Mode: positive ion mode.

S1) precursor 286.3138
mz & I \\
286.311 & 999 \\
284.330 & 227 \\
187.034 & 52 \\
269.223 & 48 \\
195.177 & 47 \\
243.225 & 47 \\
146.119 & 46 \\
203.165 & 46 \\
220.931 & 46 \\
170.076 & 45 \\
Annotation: Best ion formula, uncertain: C18H40NO+. A better scan would help confirm this. Elutes at 432 s.

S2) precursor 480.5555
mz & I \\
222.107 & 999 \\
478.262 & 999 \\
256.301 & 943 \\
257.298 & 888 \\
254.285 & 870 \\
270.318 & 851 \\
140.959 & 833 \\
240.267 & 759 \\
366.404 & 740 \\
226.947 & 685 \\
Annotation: Best ion formula, uncertain: C33H70N+. A better scan would help confirm this. Elutes at 619 s.

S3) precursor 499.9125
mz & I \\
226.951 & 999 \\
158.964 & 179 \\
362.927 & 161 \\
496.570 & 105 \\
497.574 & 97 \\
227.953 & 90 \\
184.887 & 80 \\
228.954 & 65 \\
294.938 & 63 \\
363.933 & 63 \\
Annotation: Reads as inorganic or metal-containing ion. Elutes at 746 s.

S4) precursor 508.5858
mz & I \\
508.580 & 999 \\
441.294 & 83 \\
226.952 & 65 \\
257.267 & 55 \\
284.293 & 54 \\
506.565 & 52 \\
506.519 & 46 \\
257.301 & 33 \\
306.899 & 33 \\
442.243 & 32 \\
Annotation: Best ion formula, uncertain: C35H74N+. A better scan would help confirm this. Elutes at 685 s.

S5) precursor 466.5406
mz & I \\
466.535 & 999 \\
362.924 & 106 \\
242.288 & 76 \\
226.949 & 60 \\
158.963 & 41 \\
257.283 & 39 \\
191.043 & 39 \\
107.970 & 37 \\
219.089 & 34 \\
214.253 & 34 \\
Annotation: Best ion formula, uncertain: C32H68N+. A better scan would help confirm this. Elutes at 721 s.

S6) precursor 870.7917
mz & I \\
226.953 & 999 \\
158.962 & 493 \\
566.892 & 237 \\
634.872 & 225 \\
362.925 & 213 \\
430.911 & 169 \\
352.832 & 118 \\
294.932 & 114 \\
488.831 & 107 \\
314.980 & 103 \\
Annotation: Best ion formula, uncertain: C56H104NO5+. Another ion of the same compound would help confirm this. Much of the strong signal is not assigned to this ion. Elutes at 715 s.

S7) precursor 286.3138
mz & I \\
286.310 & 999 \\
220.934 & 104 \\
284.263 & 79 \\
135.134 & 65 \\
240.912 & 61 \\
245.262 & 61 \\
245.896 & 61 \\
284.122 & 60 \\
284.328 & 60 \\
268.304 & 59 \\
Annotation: Mass differences fit H2O to 268.304. Best ion formula, uncertain: C18H40NO+. A better scan would help confirm this. Elutes at 494 s.

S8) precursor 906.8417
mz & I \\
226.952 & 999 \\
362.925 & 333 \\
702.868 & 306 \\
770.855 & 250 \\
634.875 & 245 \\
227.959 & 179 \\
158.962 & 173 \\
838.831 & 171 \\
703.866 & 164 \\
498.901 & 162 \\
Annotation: Best ion formula, uncertain: C57H112NO6+. A better scan would help confirm this. Much of the strong signal is not assigned to this ion. Elutes at 697 s.

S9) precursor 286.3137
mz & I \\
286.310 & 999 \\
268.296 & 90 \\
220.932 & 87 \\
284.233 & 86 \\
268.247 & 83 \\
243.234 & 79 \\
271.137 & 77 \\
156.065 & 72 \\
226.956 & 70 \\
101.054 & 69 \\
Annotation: The ion is C18H40NO+. A better scan would help confirm this. Elutes at 525 s.

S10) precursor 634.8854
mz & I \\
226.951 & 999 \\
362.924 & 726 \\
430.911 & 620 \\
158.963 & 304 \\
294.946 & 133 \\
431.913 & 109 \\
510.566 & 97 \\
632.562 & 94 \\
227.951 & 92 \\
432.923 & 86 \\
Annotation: Reads as inorganic or metal-containing ion. Elutes at 736 s.

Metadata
Organism or sample type: Cyanobacteria
Acquired on: maXis
Preparation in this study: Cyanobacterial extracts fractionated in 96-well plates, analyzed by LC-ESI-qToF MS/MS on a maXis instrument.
Sample: method: LC-ESI-qToF MS/MS, maXis
Dataset: Cyanobacteria
